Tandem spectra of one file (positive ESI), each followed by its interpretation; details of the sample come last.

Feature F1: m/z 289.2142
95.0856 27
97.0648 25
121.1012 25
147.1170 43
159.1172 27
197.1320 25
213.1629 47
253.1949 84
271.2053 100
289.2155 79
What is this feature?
Fragments with one fitting formula: 121.1012 C9H13+, 97.0648 C6H9O+, 95.0856 C7H11+. No confident formula. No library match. RT 0.5 min.

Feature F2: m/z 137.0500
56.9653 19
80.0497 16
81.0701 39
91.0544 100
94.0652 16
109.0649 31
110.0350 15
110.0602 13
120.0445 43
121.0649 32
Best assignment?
No confident formula. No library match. RT 0.6 min.

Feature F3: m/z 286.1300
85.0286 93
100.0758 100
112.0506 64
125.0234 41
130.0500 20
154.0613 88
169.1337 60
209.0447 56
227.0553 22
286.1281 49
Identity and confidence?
Ion C13H20NO6+, likely [M+H]+ of C13H19NO6; structure open. This scan alone may not settle the call. RT 0.6 min.
Fragment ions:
m/z 286.1281 C13H20NO6+ (precursor)
m/z 227.0553 C10H11O6+ (C3H9N lost)
m/z 209.0447 C10H9O5+ (C3H11NO lost)
m/z 130.0500 C5H8NO3+
m/z 125.0234 C6H5O3+
m/z 100.0758 C5H10NO+
m/z 85.0286 C4H5O2+
Possible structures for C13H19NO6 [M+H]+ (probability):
5-hydroxymethyl-2-furoylcarnitine, C[N+](C)(C)CC(CC(=O)[O-])OC(=O)c1ccc(CO)o1: 0.41
C=C(C(=C)C(=O)OC(CC(=O)[O-])C[N+](C)(C)C)C(=O)O: 0.05
other: 0.54

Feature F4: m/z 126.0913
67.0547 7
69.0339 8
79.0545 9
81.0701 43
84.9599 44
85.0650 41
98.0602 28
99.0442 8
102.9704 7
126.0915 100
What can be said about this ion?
The ion is C7H12NO+. May be an in-source fragment. RT 0.5 min.
Fragment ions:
m/z 126.0915 C7H12NO+ (precursor)
m/z 98.0602 C5H8NO+ (C2H4 lost)
m/z 85.0650 C5H9O+ (C2H3N lost)
m/z 81.0701 C6H9+ (CH3NO lost)
m/z 79.0545 C6H7+ (CH5NO lost)
m/z 69.0339 C4H5O+ (C3H7N lost)
m/z 67.0547 C5H7+ (C2H5NO lost)

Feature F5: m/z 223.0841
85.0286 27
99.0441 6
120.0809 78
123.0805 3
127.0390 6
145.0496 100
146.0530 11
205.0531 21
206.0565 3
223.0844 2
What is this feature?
Fragments with one fitting formula: 120.0809 C8H10N+, 99.0441 C5H7O2+, 85.0286 C4H5O2+. Possible markers: 120.0809 (phenylalanine immonium). Ranked ion formulas (unconfirmed): C7H16N2O4P+, score 0.10. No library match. RT 0.6 min.

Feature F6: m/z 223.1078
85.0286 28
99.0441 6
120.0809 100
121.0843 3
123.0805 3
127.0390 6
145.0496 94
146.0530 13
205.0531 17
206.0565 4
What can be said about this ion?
Ion C11H15N2O3+, likely [M+H]+ of C11H14N2O3; structure open. This scan alone may not settle the call. RT 0.6 min.
Fragment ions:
m/z 127.0390 C6H7O3+ (C5H8N2 lost)
m/z 120.0809 C8H10N+
m/z 99.0441 C5H7O2+
m/z 85.0286 C4H5O2+

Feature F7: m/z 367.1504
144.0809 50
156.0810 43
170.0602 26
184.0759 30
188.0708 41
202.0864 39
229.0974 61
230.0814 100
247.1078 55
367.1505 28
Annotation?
Ranked ion formulas (unconfirmed): C17H23N2O7+, score 0.92. The first would be C17H22N2O7 as [M+H]+. Assuming C17H23N2O7+: main product ions: 247.1078 C13H15N2O3+, 230.0814 C13H12NO3+, 229.0974 C13H13N2O2+, 202.0864 C12H12NO2+, 188.0708 C11H10NO2+, 184.0759 C12H10NO+, 170.0602 C11H8NO+, 156.0810 C11H10N+, 144.0809 C10H10N+. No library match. RT 0.6 min.

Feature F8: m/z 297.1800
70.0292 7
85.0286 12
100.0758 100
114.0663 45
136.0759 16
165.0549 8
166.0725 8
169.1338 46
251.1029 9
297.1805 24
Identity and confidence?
Tentative composition C15H25N2O4+. RT 0.7 min.
Fragment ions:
m/z 297.1805 C15H25N2O4+ (precursor)
m/z 169.1338 C9H17N2O+
m/z 165.0549 C9H9O3+
m/z 136.0759 C8H10NO+
m/z 100.0758 C5H10NO+
m/z 85.0286 C4H5O2+
m/z 70.0292 C3H4NO+

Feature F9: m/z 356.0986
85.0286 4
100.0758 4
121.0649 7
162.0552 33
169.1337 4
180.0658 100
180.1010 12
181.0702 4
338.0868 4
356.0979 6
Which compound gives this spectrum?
Ion C15H18NO9+, likely [M+H]+ of C15H17NO9; structure open. RT 0.7 min.
Fragment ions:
m/z 356.0979 C15H18NO9+ (precursor)
m/z 180.0658 C9H10NO3+
m/z 162.0552 C9H8NO2+
m/z 121.0649 C8H9O+
m/z 100.0758 C5H10NO+
m/z 85.0286 C4H5O2+

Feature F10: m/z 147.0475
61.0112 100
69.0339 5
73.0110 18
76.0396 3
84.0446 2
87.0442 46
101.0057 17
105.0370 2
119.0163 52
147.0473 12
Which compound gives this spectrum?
Tentative composition C6H11O2S+. RT 0.6 min.
Fragment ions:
m/z 147.0473 C6H11O2S+ (precursor)
m/z 119.0163 C4H7O2S+ (C2H4 lost)
m/z 101.0057 C4H5OS+ (C2H6O lost)
m/z 87.0442 C4H7O2+ (C2H4S lost)
m/z 73.0110 C3H5S+ (C3H6O2 lost)
m/z 69.0339 C4H5O+ (C2H6OS lost)
m/z 61.0112 C2H5S+ (C4H6O2 lost)

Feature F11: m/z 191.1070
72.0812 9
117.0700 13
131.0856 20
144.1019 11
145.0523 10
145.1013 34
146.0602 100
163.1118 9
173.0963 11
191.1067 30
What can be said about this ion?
The ion is C12H15O2+. Some main peaks are unassigned, so the spectrum may be mixed. RT 0.5 min.

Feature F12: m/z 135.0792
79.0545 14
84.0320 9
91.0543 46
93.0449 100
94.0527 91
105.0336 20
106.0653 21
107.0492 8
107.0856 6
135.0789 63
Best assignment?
Fragments with one fitting formula: 107.0856 C8H11+, 107.0492 C7H7O+, 106.0653 C7H8N+, 93.0449 C5H5N2+, 91.0543 C7H7+, 79.0545 C6H7+. Possible markers: 91.0543 (benzyl or tropylium). No confident formula. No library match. RT 0.5 min.

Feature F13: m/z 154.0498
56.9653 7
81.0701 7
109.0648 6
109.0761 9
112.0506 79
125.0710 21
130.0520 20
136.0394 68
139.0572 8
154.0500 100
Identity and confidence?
Ion C7H8NO3+, likely [M+H]+ of C7H7NO3; structure open. RT 0.6 min.

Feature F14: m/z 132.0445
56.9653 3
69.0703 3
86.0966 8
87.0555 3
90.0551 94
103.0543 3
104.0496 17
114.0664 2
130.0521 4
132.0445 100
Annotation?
Tentative composition C8H6NO+. May be an in-source fragment. RT 0.6 min.

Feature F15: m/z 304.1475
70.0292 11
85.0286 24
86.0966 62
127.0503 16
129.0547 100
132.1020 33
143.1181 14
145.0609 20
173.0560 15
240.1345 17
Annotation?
Fragments with one fitting formula: 143.1181 C7H15N2O+, 132.1020 C6H14NO2+, 86.0966 C5H12N+, 85.0286 C4H5O2+, 70.0292 C3H4NO+. Possible markers: 86.0966 (leucine or isoleucine immonium). No confident formula. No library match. RT 0.6 min.

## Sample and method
Species: Homo sapiens
MS platform: Q Exactive
Preparation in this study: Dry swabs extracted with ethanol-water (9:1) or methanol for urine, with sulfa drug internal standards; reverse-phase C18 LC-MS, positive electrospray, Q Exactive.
Extract: methanol
Material: urine
Clinical group: healthy
Method: C18 positive ESI, Q Exactive
Dataset: Amerindians UrbanizationGradient
Tags: feces, urine, skin, urban
Accession: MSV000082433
